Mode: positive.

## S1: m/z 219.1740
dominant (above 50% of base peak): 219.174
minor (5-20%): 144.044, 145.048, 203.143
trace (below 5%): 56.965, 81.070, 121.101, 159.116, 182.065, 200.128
Ion formula C15H23O+; adduct and structure open. tR 253 s.

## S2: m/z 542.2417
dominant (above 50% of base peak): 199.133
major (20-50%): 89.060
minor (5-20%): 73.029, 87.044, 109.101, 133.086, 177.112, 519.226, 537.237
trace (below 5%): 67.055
Fragments with one fitting formula: 109.101 C8H13+, 89.060 C4H9O2+, 87.044 C4H7O2+, 73.029 C3H5O2+. Possible markers: 89.060 (polyethylene glycol unit). Formula candidates: C26H40NO9S+ (score 0.40, explains 83%); C22H40NO14+ (score 0.19, explains 83%). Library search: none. tR 254 s.

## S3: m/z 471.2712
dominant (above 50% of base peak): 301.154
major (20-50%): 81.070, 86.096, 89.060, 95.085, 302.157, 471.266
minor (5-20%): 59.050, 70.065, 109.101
Fragments with one fitting formula: 109.101 C8H13+, 95.085 C7H11+, 89.060 C4H9O2+, 86.096 C5H12N+, 81.070 C6H9+, 70.065 C4H8N+, 59.050 C3H7O+. Possible markers: 89.060 (polyethylene glycol unit), 86.096 (leucine or isoleucine immonium), 70.065 (proline immonium). No confident formula. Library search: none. tR 254 s.

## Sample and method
Sample origin: Homo sapiens
MS platform: Q Exactive
Study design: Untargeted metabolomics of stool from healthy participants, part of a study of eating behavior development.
Extract: ethanol-water (9:1)
Material: stool
Method: C18 RP-UHPLC, Q Exactive, positive mode
Clinical group: healthy
Project: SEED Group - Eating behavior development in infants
